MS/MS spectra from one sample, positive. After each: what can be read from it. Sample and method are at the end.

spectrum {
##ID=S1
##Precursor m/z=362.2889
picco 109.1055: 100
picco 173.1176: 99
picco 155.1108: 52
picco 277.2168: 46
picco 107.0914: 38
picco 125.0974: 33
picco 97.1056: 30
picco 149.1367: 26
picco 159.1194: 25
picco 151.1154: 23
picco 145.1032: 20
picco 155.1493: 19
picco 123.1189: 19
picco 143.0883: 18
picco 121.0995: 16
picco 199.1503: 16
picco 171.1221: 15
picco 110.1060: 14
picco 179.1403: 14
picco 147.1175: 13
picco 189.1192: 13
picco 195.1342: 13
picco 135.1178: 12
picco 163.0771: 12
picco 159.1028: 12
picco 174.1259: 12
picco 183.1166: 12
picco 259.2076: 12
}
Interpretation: Composition C19H40NO5+; not identified further. Some main peaks are unassigned, so the spectrum may be mixed. RT = 5.0 min

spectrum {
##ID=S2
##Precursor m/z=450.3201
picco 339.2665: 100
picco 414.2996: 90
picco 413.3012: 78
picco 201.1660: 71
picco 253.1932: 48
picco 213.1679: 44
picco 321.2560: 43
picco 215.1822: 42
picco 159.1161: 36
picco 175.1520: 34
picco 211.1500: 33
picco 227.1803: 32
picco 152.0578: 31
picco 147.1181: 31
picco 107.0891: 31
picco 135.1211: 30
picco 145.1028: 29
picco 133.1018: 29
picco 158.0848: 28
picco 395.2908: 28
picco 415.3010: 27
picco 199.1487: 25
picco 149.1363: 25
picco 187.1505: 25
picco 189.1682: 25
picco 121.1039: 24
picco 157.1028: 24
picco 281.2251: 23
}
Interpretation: Composition C26H44NO5+; not identified further. A better scan would help confirm this. Some main peaks are unassigned, so the spectrum may be mixed. RT = 5.0 min

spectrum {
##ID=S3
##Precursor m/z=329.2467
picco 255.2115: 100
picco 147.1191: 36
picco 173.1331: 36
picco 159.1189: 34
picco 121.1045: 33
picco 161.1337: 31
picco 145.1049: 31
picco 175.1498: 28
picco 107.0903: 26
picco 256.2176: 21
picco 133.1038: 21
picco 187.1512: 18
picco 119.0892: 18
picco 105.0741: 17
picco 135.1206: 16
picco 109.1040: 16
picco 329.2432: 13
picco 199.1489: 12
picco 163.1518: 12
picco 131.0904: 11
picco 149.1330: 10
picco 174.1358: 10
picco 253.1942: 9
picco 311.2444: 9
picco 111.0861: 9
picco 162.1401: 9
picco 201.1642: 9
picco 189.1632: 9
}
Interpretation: Composition C22H33O2+; not identified further. A better scan would help confirm this. Some main peaks are unassigned, so the spectrum may be mixed. RT = 5.1 min

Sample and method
Source given for the study: animalia
Acquired on: maXis
Preparation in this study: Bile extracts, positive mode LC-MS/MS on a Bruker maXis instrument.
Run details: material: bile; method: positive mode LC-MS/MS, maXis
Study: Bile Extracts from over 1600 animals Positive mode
Keywords: Bile Acids, Animals, Bile Salts
